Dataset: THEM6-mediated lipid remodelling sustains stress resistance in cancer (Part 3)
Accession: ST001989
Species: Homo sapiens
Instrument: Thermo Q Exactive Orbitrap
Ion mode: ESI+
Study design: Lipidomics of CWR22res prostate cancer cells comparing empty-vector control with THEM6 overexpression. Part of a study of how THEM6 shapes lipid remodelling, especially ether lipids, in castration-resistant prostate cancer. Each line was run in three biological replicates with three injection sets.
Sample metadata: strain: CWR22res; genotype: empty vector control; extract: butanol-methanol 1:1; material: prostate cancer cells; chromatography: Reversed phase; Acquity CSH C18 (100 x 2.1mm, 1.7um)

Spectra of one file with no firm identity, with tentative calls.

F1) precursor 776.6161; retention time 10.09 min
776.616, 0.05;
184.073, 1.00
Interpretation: C43H87NO8P+; most likely C43H86NO8P as [M+H]+. No structure assigned. This scan alone may not settle the call. Estimated probability 0.78.
Fragment ions: 184.073 = C5H15NO4P+; 776.616 = C43H87NO8P+ precursor

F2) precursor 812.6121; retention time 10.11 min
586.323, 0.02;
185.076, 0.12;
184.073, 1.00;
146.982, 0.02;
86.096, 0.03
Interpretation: C46H87NO8P+; most likely C46H86NO8P as [M+H]+. No structure assigned. This scan alone may not settle the call. Estimated probability 0.71.
Fragment ions: 184.073 = C5H15NO4P+

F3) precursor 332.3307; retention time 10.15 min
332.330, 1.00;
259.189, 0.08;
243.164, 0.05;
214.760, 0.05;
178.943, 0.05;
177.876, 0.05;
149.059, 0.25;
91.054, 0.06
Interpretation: Best ion formula, uncertain: C23H42N+.

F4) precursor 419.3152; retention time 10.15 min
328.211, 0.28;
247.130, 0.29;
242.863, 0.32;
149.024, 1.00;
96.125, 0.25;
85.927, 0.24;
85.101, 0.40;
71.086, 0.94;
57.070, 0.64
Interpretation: Tentative formulas, best first: C26H43O4+ 0.71. Top candidate: [M+H]+ of C26H42O4. If C26H43O4+: peaks explained: 149.024 C8H5O3+, 85.101 C6H13+, 71.086 C5H11+, 57.070 C4H9+. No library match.

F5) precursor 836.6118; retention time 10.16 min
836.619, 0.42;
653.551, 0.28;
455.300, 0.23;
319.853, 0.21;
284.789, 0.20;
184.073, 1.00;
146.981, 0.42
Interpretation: A weak lead: PC 40:5, C48H86NO8P, [M+H]+. This scan alone may not settle the call. Estimated probability 0.65.
Fragment ions: 184.073 = C5H15NO4P+; 836.619 = C48H87NO8P+ precursor

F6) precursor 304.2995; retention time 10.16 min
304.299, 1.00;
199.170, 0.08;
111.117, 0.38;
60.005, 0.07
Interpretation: Best ion formula, uncertain: C21H38N+. Estimated probability 0.88.
Fragment ions: 111.117 = C8H15+; 304.299 = C21H38N+ precursor

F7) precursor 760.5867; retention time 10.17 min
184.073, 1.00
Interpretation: C42H83NO8P+; most likely C42H82NO8P as [M+H]+. No structure assigned. Likely class: Glycerophospholipids. Estimated probability 0.89.
Fragment ions: 184.073 = C5H15NO4P+

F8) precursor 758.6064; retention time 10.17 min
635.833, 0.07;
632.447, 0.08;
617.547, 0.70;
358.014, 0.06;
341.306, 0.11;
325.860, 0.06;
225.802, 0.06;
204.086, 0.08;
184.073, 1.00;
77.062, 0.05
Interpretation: Ion formula C43H85NO7P+; adduct and structure open. Likely class: Glycerophospholipids. This scan alone may not settle the call. Estimated probability 0.96.
Fragment ions: 184.073 = C5H15NO4P+; 341.306 = C24H39N+•; 617.547 = C40H73O4+

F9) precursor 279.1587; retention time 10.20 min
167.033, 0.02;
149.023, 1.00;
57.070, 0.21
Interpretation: Tentatively Dibutyl phthalate, CCCCOC(=O)c1ccccc1C(=O)OCCCC or a related isomer (C16H22O4, [M+H]+). Estimated probability 0.55.
Possible structures for C16H22O4 [M+H]+ (probability): Dibutyl phthalate, CCCCOC(=O)c1ccccc1C(=O)OCCCC 55%; Diisobutyl phthalate, CC(C)COC(=O)c1ccccc1C(=O)OCC(C)C 11%; other 34%
Fragment ions: 57.070 = C4H9+; 149.023 = C8H5O3+

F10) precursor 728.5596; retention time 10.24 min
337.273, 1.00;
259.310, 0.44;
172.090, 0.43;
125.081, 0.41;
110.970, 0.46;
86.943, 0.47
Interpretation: Best ion formula, uncertain: C41H79NO7P+. Some main peaks are unassigned, so the spectrum may be mixed.

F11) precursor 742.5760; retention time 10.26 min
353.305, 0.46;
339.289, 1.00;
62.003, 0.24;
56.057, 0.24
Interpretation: Best ion formula, uncertain: C42H81NO7P+.
Fragment ions: 62.003 = C4N+; 339.289 = C21H39O3+; 353.305 = C22H41O3+

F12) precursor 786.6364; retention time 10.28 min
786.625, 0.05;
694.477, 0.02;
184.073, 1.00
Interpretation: Best ion formula, uncertain: C45H89NO7P+. Likely class: Glycerophospholipids. Estimated probability 0.80.
Fragment ions: 184.073 = C5H15NO4P+

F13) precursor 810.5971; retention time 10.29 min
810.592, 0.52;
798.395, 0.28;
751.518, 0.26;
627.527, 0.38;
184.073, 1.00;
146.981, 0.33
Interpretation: Best ion formula, uncertain: C44H86NNaO8P+. Likely class: Glycerophospholipids. Estimated probability 0.51.
Fragment ions: 146.981 = C2H5NaO4P+; 810.592 = C44H86NNaO8P+ precursor

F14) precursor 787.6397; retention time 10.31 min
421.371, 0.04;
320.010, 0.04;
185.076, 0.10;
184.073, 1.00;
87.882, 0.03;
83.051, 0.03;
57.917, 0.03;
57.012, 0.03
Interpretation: Best ion formula, uncertain: C45H89NO7P+.

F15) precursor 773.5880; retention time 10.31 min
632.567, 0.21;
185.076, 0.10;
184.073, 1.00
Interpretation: Ion formula C43H83NO8P+; adduct and structure open. Likely class: Glycerophospholipids. The selected precursor is its M+1 isotope peak. Estimated probability 0.98.
